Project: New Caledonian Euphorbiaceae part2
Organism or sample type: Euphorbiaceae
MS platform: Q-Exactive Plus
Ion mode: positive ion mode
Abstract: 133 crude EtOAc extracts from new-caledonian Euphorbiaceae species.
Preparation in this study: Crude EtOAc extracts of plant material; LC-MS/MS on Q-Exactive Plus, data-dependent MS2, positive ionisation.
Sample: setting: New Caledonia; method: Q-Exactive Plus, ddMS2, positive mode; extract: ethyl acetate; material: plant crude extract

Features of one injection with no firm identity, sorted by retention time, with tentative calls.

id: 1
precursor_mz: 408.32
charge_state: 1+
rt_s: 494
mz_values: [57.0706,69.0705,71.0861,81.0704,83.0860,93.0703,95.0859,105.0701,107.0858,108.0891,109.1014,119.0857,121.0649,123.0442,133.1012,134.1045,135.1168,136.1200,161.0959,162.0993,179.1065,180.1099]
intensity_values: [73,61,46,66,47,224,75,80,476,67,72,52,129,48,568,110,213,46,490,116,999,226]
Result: Small ions: 161.0959 C11H13O+, 121.0649 C8H9O+, 119.0857 C9H11+, 109.1014 C8H13+, 107.0858 C8H11+, 105.0701 C8H9+, 95.0859 C7H11+, 93.0703 C7H9+, 81.0704 C6H9+.

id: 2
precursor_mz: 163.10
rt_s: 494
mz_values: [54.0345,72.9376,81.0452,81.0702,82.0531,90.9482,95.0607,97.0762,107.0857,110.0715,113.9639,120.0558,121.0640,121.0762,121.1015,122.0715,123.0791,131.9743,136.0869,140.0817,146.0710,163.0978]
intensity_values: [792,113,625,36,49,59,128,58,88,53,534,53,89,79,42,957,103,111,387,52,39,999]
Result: Small ions: 121.0762 C7H9N2+, 120.0558 C6H6N3+, 110.0715 C5H8N3+, 107.0857 C8H11+, 95.0607 C5H7N2+, 81.0452 C4H5N2+.

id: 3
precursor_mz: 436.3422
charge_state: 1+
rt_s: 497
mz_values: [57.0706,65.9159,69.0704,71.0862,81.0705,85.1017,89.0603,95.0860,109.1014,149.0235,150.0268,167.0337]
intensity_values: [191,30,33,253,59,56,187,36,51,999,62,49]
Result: Small ions: 109.1014 C8H13+, 89.0603 C4H9O2+, 85.1017 C6H13+.

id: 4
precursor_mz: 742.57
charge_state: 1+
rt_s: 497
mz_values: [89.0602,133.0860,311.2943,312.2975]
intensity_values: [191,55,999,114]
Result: Small ions: 89.0602 C4H9O2+.

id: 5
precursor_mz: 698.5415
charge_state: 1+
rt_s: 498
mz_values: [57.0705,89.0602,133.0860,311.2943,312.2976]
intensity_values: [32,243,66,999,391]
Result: Small ions: 89.0602 C4H9O2+.

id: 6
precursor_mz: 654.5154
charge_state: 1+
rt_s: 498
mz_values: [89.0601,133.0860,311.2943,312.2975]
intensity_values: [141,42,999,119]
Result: Small ions: 89.0601 C4H9O2+.

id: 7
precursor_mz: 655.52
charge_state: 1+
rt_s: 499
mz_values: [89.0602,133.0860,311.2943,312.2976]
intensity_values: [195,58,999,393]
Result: [M+NH4]+ of C34H68O10; a weak lead is CCCCCCCCCCCCCCCCCC(=O)OCCOCCOCCOCCOCCOCCOCCOCCO or something close to it. What was isolated is the M+1 isotope of that ion.

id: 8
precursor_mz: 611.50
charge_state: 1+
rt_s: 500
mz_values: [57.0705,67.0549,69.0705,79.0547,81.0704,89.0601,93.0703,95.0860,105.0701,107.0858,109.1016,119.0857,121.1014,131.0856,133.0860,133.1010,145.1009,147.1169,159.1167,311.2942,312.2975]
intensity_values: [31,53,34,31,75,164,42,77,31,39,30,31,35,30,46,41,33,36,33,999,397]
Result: Small ions: 95.0860 C7H11+, 89.0601 C4H9O2+, 81.0704 C6H9+.

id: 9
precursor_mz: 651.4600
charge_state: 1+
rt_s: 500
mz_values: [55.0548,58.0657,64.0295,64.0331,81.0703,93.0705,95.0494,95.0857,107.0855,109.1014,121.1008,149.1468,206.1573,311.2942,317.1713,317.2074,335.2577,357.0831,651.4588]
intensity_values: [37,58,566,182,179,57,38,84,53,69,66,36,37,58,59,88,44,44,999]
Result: Small ions: 109.1014 C8H13+, 107.0855 C8H11+, 95.0857 C7H11+, 95.0494 C6H7O+, 93.0705 C7H9+, 81.0703 C6H9+.

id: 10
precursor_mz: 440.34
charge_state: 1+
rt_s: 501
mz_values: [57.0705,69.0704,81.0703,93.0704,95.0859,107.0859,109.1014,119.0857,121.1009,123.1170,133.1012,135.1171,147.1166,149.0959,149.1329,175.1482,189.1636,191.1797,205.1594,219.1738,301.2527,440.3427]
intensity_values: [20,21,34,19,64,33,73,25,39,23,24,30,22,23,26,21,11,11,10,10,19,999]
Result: Small ions: 149.1329 C11H17+, 149.0959 C10H13O+, 147.1166 C11H15+, 123.1170 C9H15+, 119.0857 C9H11+, 109.1014 C8H13+, 107.0859 C8H11+, 95.0859 C7H11+, 93.0704 C7H9+, 81.0703 C6H9+, 69.0704 C5H9+.

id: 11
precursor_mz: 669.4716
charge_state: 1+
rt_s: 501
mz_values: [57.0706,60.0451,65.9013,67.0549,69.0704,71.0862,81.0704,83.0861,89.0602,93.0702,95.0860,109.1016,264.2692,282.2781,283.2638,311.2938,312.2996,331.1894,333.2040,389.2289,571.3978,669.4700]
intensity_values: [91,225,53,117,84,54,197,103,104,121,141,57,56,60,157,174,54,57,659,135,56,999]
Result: Small ions: 109.1016 C8H13+, 95.0860 C7H11+, 93.0702 C7H9+, 89.0602 C4H9O2+, 81.0704 C6H9+, 69.0704 C5H9+.

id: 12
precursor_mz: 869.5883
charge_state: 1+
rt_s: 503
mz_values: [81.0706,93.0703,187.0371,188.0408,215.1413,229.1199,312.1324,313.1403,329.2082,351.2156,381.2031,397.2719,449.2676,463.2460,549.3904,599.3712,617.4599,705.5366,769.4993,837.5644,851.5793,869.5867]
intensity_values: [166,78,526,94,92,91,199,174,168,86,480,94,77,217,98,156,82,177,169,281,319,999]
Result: Small ions: 93.0703 C7H9+.

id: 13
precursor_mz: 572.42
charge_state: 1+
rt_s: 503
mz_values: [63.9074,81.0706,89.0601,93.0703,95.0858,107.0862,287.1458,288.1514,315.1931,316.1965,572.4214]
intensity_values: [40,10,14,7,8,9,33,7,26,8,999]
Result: Small ions: 95.0858 C7H11+, 93.0703 C7H9+, 89.0601 C4H9O2+.

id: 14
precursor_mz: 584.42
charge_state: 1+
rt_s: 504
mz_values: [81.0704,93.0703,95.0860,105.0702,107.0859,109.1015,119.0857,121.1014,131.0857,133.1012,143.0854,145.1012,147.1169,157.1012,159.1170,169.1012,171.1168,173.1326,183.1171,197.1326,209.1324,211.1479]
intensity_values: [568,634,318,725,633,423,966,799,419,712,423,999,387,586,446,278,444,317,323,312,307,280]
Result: Small ions: 173.1326 C13H17+, 171.1168 C13H15+, 169.1012 C13H13+, 159.1170 C12H15+, 157.1012 C12H13+, 147.1169 C11H15+, 145.1012 C11H13+, 143.0854 C11H11+, 131.0857 C10H11+, 119.0857 C9H11+, 109.1015 C8H13+, 107.0859 C8H11+, 105.0702 C8H9+, 95.0860 C7H11+, 93.0703 C7H9+, 81.0704 C6H9+.

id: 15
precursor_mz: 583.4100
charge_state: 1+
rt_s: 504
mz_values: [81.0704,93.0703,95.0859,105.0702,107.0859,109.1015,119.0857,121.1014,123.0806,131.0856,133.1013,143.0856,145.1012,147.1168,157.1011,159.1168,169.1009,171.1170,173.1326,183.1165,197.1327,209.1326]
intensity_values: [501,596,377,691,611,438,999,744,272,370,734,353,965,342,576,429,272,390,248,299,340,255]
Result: Small ions: 173.1326 C13H17+, 171.1170 C13H15+, 159.1168 C12H15+, 157.1011 C12H13+, 147.1168 C11H15+, 145.1012 C11H13+, 143.0856 C11H11+, 131.0856 C10H11+, 123.0806 C8H11O+, 119.0857 C9H11+, 109.1015 C8H13+, 107.0859 C8H11+, 105.0702 C8H9+, 95.0859 C7H11+, 93.0703 C7H9+, 81.0704 C6H9+.

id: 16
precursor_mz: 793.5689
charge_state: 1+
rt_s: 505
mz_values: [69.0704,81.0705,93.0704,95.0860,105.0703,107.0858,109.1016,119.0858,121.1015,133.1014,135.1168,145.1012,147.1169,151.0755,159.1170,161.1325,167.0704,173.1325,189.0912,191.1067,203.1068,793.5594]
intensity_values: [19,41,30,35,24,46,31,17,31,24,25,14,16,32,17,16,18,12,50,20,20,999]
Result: Small ions: 173.1325 C13H17+, 167.0704 C9H11O3+, 161.1325 C12H17+, 159.1170 C12H15+, 147.1169 C11H15+, 145.1012 C11H13+, 119.0858 C9H11+, 109.1016 C8H13+, 107.0858 C8H11+, 105.0703 C8H9+, 95.0860 C7H11+, 93.0704 C7H9+, 69.0704 C5H9+.

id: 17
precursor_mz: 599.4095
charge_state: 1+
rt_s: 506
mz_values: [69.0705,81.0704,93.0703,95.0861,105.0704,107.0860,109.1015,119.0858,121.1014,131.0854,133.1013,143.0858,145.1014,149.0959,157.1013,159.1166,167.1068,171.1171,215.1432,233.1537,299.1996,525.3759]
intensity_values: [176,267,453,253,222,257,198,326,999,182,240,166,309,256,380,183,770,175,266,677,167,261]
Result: Small ions: 171.1171 C13H15+, 159.1166 C12H15+, 157.1013 C12H13+, 149.0959 C10H13O+, 145.1014 C11H13+, 143.0858 C11H11+, 131.0854 C10H11+, 119.0858 C9H11+, 109.1015 C8H13+, 107.0860 C8H11+, 105.0704 C8H9+, 95.0861 C7H11+, 93.0703 C7H9+, 81.0704 C6H9+.

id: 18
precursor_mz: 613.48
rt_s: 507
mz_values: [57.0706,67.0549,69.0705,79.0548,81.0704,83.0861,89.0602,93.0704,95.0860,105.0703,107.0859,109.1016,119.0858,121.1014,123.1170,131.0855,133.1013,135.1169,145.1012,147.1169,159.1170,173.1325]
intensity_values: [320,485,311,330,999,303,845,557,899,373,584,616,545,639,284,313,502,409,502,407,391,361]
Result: Small ions: 173.1325 C13H17+, 159.1170 C12H15+, 147.1169 C11H15+, 145.1012 C11H13+, 131.0855 C10H11+, 123.1170 C9H15+, 119.0858 C9H11+, 109.1016 C8H13+, 107.0859 C8H11+, 105.0703 C8H9+, 95.0860 C7H11+, 93.0704 C7H9+, 89.0602 C4H9O2+, 83.0861 C6H11+, 81.0704 C6H9+, 79.0548 C6H7+.

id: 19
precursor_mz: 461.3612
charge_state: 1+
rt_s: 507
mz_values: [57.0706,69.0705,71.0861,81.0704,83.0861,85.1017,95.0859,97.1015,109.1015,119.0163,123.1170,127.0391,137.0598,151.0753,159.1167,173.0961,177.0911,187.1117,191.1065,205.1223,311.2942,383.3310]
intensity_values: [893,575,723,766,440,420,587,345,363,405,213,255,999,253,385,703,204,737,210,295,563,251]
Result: Small ions: 159.1167 C12H15+, 127.0391 C6H7O3+, 123.1170 C9H15+, 109.1015 C8H13+, 97.1015 C7H13+, 95.0859 C7H11+, 85.1017 C6H13+, 83.0861 C6H11+, 81.0704 C6H9+, 71.0861 C5H11+.

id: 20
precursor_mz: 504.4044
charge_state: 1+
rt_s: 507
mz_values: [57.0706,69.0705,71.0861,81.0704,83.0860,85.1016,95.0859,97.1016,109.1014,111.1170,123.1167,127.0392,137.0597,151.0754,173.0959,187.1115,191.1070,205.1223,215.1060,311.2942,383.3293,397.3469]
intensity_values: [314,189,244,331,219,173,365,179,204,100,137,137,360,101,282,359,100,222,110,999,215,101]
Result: Small ions: 173.0959 C12H13O+, 127.0392 C6H7O3+, 123.1167 C9H15+, 111.1170 C8H15+, 109.1014 C8H13+, 97.1016 C7H13+, 95.0859 C7H11+, 85.1016 C6H13+, 83.0860 C6H11+, 81.0704 C6H9+, 71.0861 C5H11+, 69.0705 C5H9+.

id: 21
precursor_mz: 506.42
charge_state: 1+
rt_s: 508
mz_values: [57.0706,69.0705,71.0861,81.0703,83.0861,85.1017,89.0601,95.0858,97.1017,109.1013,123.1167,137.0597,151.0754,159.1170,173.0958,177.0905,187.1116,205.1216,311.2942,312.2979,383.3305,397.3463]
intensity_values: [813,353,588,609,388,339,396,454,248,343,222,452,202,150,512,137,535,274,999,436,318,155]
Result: Small ions: 159.1170 C12H15+, 123.1167 C9H15+, 109.1013 C8H13+, 97.1017 C7H13+, 95.0858 C7H11+, 89.0601 C4H9O2+, 85.1017 C6H13+, 83.0861 C6H11+, 81.0703 C6H9+, 71.0861 C5H11+.

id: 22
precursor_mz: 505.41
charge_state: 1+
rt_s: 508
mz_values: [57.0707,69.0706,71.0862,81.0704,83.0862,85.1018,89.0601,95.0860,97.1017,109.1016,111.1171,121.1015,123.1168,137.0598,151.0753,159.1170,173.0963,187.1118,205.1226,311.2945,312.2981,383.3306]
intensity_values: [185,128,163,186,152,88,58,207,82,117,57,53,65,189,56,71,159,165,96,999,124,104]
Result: Small ions: 159.1170 C12H15+, 137.0598 C8H9O2+, 123.1168 C9H15+, 111.1171 C8H15+, 109.1016 C8H13+, 97.1017 C7H13+, 95.0860 C7H11+, 89.0601 C4H9O2+, 81.0704 C6H9+.
